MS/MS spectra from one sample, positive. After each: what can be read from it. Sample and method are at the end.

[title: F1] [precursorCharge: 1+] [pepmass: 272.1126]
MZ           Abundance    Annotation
272.1128     226          C12H18NO6+ (precursor)
255.1221     184
245.1208     84
244.1175     999          C11H18NO5+ (CO lost)
239.1247     21
237.1116     150
227.1102     55
226.1069     911          C11H16NO4+ (CH2O2 lost)
220.1043     16
219.1012     206
209.1167     215
201.0906     82
196.1020     27
195.0987     227
192.1103     17
191.1064     279
184.0965     90           C9H14NO3+ (C3H4O3 lost)
177.0897     54
175.1116     16
173.0959     210
166.0577     60
165.0883     39
165.0543     29
164.0768     50
163.1105     26
163.0724     560
159.0801     39
149.0959     30
147.1168     18
145.1008     38
138.0912     79           C8H12NO+ (C4H6O5 lost)
131.0852     30
128.0704     121          C6H10NO2+ (C6H8O4 lost)
118.0860     18
117.0545     21
99.0439      44           C5H7O2+ (C7H11NO4 lost)
Annotation: Best ion formula, uncertain: C12H18NO6+. A better scan would help confirm this. Estimated probability 0.88. Retention time: 3.0 min.

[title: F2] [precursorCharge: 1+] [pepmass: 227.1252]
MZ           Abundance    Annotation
227.1250     44           C10H20NaO4+ (precursor)
209.1166     28
209.0807     17
208.0963     11
195.0987     241          C9H16NaO3+ (CH4O lost)
191.1063     31
186.9562     14
183.1006     14
183.0654     14
181.9505     23
181.1205     12
177.0546     11
168.0737     15
167.1061     16
167.0700     228
166.0903     30
165.0881     999          C8H14NaO2+ (C2H6O2 lost)
163.9401     26
163.1113     24
163.0739     20
153.0546     12
151.0728     154          C7H12NaO2+ (C3H8O2 lost)
149.0960     15
148.0757     12
146.9608     11
139.0752     12
139.0387     29
135.0802     12
121.1010     12
121.0282     23
109.0282     19
107.0855     15
99.0439      14
93.0697      11
86.0963      14
57.0337      19
Annotation: Best ion formula, uncertain: C10H20NaO4+. Another ion of the same compound would help confirm this. Estimated probability 0.63. Retention time: 3.1 min.

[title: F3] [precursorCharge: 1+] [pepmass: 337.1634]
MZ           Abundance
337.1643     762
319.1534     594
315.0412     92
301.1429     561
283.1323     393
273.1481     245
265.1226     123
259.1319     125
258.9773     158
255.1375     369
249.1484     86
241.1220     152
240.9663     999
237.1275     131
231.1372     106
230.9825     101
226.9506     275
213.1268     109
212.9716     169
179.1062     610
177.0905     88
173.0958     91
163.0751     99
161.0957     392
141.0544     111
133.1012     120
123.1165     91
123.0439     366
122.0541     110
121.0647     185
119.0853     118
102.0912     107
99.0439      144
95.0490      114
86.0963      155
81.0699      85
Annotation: Neutral losses: H2O to 319.1534, 2 H2O to 301.1429, 3 H2O to 283.1323, CH2O2 + H2O to 273.1481. Small ions: 141.0544 C7H9O3+, 133.1012 C10H13+, 123.1165 C9H15+, 123.0439 C7H7O2+, 121.0647 C8H9O+, 119.0853 C9H11+, 102.0912 C5H12NO+, 99.0439 C5H7O2+, 95.0490 C6H7O+, 86.0963 C5H12N+, 81.0699 C6H9+. Retention time: 3.1 min.

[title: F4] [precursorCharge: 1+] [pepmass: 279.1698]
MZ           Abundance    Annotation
279.1692     76           C15H23N2O3+ (precursor)
261.0754     44
258.1696     17
243.0647     13
233.1647     20
219.0648     23
216.1225     17
202.1070     20
191.0700     41           C11H11O3+ (C4H12N2 lost)
171.1250     61
166.0859     33
159.0652     11
132.1017     34
123.1166     32
121.0840     53
120.0806     999          C8H10N+ (C7H13NO3 lost)
95.0854      13
86.0963      302          C5H12N+ (C10H11NO3 lost)
81.0698      20
58.0653      35
Annotation: Tentatively H-Phe-Leu-OH, CC(C)CC(NC(=O)C(N)Cc1ccccc1)C(=O)O or a related isomer (C15H22N2O3, [M+H]+). Class: Carboxylic acids and derivatives. Estimated probability 0.54. Retention time: 3.0 min.

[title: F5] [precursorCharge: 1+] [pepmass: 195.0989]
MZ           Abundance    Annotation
178.0858     29
177.1020     16
177.0542     23
166.0923     36
165.0880     999          C6H9N6+ (CH2O lost)
149.1070     17
138.0772     15
136.0615     13
123.0663     11
98.0711      34
69.0447      48           C3H5N2+ (C4H6N4O lost)
Annotation: Best ion formula, uncertain: C7H11N6O+. Possibly formed in the source. Estimated probability 0.87. Retention time: 3.0 min.

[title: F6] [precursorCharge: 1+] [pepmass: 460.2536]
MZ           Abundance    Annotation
460.2532     563          C22H38NO9+ (precursor)
328.2104     12
298.2009     19
272.1486     34
247.1364     51
246.1332     748          C11H20NO5+
242.1385     40
217.1261     58
216.1227     999          C10H18NO4+
206.1019     32
189.0754     138          C8H13O5+
176.0914     44           C7H14NO4+
160.0683     11
159.0649     224          C7H11O4+
145.0493     77           C6H9O4+
133.0857     34
133.0495     10
124.1200     22
123.1166     417          C9H15+
115.0387     97           C5H7O3+
102.0912     116          C5H12NO+
101.0232     77           C4H5O3+
99.0439      77           C5H7O2+
95.0855      23
89.0596      71           C4H9O2+
84.0806      117          C5H10N+
81.0698      136          C6H9+
67.0542      16
57.0701      14
Annotation: Likely formula C22H37NO9 ([M+H]+, ion C22H38NO9+). Estimated probability 0.85. Retention time: 3.0 min.
Structure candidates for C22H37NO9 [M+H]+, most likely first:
COC(=O)CCC(=O)OC1CC(C)(C)N(CCOC(=O)CCC(=O)OCCO)C(C)(C)C1 (in silico) 0.20
something else 0.80

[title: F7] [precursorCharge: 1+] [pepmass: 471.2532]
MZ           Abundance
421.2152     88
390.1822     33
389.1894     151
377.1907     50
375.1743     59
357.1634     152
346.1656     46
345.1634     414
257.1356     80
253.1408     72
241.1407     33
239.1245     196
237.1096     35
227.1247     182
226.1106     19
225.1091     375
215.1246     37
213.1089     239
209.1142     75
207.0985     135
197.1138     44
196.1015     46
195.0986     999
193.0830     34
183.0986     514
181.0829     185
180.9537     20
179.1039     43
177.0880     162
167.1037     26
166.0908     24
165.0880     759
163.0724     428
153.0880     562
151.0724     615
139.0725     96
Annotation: Not annotated. Retention time: 3.1 min.

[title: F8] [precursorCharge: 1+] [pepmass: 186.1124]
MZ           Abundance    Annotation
168.0739     68
167.1063     133
167.0895     30
159.0803     44
149.0958     61
142.9922     40
140.0787     111
140.0699     41           C7H10NO2+ (C2H6O lost)
139.1114     39
139.0751     42           C8H11O2+ (CH5NO lost)
131.0855     31
126.0629     82
125.0595     71           C7H9O2+ (C2H7NO lost)
123.1165     76
123.0802     84           C8H11O+ (CH5NO2 lost)
122.1043     44
121.1010     235
107.0855     45           C8H11+ (CH5NO3 lost)
104.0340     60           C3H6NO3+ (C6H10 lost)
103.0943     37
103.0583     27
102.0912     965          C5H12NO+ (C4H4O2 lost)
102.0548     914          C4H8NO2+ (C5H8O lost)
97.0645      29
95.0854      47           C7H11+ (C2H5NO3 lost)
93.0697      81           C7H9+ (C2H7NO3 lost)
88.0214      41
85.0647      120          C5H9O+ (C4H7NO2 lost)
85.0283      502          C4H5O2+ (C5H11NO lost)
83.0853      59           C6H11+ (C3H5NO3 lost)
81.0698      194          C6H9+ (C3H7NO3 lost)
79.0541      62           C6H7+ (C3H9NO3 lost)
70.0650      56           C4H8N+ (C5H8O3 lost)
69.0698      27
67.0542      59           C5H7+ (C4H9NO3 lost)
57.0701      999          C4H9+ (C5H7NO3 lost)
Annotation: Likely formula C9H15NO3 ([M+H]+, ion C9H16NO3+). Estimated probability 0.83. Retention time: 3.0 min.
Structure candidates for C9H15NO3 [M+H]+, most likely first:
CC(=O)CC(=O)NC(=O)CC(C)C (in silico) 0.07
2-methyl-N-(3-oxobutanoyl)butanamide, CCC(C)C(=O)NC(=O)CC(C)=O 0.06
N-(3-oxobutanoyl)pentanamide, CCCCC(=O)NC(=O)CC(C)=O 0.04
something else 0.83

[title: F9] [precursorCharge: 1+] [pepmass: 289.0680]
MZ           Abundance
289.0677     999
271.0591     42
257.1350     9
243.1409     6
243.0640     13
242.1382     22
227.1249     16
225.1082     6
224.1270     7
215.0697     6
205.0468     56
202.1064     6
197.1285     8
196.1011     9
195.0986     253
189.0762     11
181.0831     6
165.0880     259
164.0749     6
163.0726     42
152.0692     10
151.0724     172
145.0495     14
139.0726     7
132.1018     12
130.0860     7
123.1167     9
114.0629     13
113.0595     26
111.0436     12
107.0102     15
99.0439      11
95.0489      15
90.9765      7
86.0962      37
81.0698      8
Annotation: Small ions: 145.0495 C6H9O4+, 113.0595 C6H9O2+, 95.0489 C6H7O+, 86.0962 C5H12N+. Retention time: 3.0 min.

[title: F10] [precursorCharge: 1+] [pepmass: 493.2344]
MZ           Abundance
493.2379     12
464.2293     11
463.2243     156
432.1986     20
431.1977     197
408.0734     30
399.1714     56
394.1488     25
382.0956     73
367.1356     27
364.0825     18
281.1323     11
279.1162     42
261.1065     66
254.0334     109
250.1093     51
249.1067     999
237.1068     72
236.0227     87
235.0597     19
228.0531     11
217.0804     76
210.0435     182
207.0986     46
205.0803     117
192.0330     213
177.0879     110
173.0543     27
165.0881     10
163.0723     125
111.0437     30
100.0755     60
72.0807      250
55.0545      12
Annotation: Neutral losses: CH2O to 463.2243. Small ions: 100.0755 C5H10NO+, 72.0807 C4H10N+. Retention time: 3.1 min.

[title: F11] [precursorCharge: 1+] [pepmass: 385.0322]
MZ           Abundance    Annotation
385.0320     999          C14H16Cl2N2NaO5+ (precursor)
345.0587     8
343.0784     15
326.0142     19
325.0110     229          C12H12Cl2N2NaO3+ (C2H4O2 lost)
289.0129     35           C11H11Cl2N2O3+ (C3H5NaO2 lost)
285.0847     10           C13H14N2NaO4+ (CH2Cl2O lost)
285.0193     6
251.0382     7
202.1073     10           C9H16NO4+ (C5Cl2NNaO lost)
176.0704     7
163.0723     5
151.0724     6
148.0601     6
139.0726     7
134.0597     11           C8H8NO+
123.1164     8
102.0912     28           C5H12NO+
87.0439      10           C4H7O2+
84.0807      6
81.0697      5
Annotation: Best ion formula, uncertain: C14H16Cl2N2NaO5+. Another ion of the same compound would help confirm this. Estimated probability 0.72. Retention time: 3.1 min.

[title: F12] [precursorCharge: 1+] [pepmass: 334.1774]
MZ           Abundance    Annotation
334.1769     218          C16H29ClNO4+ (precursor)
311.0682     47
294.0609     17
293.0576     192
289.0552     12
288.0522     144
270.0417     129
252.0297     13
163.0729     11
158.9736     18
151.0728     17
146.0728     32
133.0494     10
123.1166     177          C9H15+
121.0639     24
120.0573     999          C5H11ClN+
115.0388     37
81.0698      47           C6H9+
80.0260      34
Annotation: Likely formula C16H28ClNO4 ([M+H]+, ion C16H29ClNO4+). Estimated probability 0.74. Retention time: 3.0 min.
Structure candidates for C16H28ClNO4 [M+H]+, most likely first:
CC1(C)CC(OC(=O)CCCC(=O)O)CC(C)(C)N1CCCl (in silico) 0.14
something else 0.86

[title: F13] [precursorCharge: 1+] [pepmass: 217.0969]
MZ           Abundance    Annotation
217.1005     46
200.0704     11
199.0866     53           C12H11N2O+ (H2O lost)
194.9822     49
190.0577     75
189.0543     999
176.9716     98
176.0903     27
175.0864     596          C10H11N2O+ (C2H2O lost)
171.0916     47           C11H11N2+ (CH2O2 lost)
163.0331     12
159.0644     13
158.0597     189          C10H8NO+ (C2H5NO lost)
157.0758     218          C10H9N2+ (C2H4O2 lost)
146.9613     19
130.0649     112          C9H8N+ (C3H5NO2 lost)
128.9505     21
119.0683     12
118.0649     286          C8H8N+ (C4H5NO2 lost)
101.0425     24
100.0391     996          C4H6NO2+ (C8H7N lost)
72.0443      246          C3H6NO+ (C9H7NO lost)
Annotation: Ion formula C12H13N2O2+; adduct and structure open. Class: Indoles and derivatives. Estimated probability 1.00. Retention time: 3.0 min.

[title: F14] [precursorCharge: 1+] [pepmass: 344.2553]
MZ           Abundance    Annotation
285.0189     286
258.0077     25
249.0419     60
245.1860     30
244.1540     138          C12H22NO4+ (C5H12N2 lost)
231.1699     26
227.1752     117          C12H23N2O2+ (C5H11NO2 lost)
226.9812     29
218.1375     26
213.1594     166          C11H21N2O2+ (C6H13NO2 lost)
207.0987     21
206.0368     66
204.1223     37
200.1836     22
199.1802     302          C11H23N2O+ (C6H11NO3 lost)
195.0987     141
185.1646     370          C10H21N2O+ (C7H13NO3 lost)
185.0705     32
181.0832     55
177.0881     48
176.0700     25
175.0863     73           C10H11N2O+ (C7H23NO3 lost)
165.0880     155
158.0597     83           C10H8NO+ (C7H26N2O3 lost)
153.0881     164
151.0724     53
145.0493     28
143.0724     31
134.0599     111          C8H8NO+
130.0650     64           C9H8N+
128.1069     36
102.0910     25
87.0997      24
86.0963      999          C5H12N+
84.0807      23
72.0807      217          C4H10N+
Annotation: Best ion formula, uncertain: C17H34N3O4+. A better scan would help confirm this. Estimated probability 0.67. Retention time: 3.1 min.

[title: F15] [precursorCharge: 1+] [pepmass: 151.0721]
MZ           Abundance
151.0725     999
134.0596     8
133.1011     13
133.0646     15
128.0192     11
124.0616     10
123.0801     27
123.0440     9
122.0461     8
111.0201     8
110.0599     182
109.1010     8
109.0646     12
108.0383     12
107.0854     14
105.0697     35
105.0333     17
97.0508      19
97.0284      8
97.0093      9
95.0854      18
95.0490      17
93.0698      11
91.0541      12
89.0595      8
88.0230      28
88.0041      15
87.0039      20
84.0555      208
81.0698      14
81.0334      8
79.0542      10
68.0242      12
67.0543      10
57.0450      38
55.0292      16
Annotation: Small ions: 110.0599 C6H8NO+, 109.0646 C7H9O+, 97.0508 C3H5N4+, 95.0854 C7H11+, 95.0490 C6H7O+, 84.0555 C3H6N3+, 81.0698 C6H9+, 68.0242 C2H2N3+, 57.0450 C2H5N2+. Retention time: 3.1 min.

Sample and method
Sample origin: Alternaria
Instrument: Q Exactive
Preparation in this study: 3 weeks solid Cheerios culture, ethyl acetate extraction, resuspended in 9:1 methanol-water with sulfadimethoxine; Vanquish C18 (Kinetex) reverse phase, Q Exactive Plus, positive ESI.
Material: fungal culture extract
Time: 3 weeks
Method: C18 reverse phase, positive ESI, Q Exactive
Extract: ethyl acetate
Study: Chemical and Genetic Fungal Diversity
MassIVE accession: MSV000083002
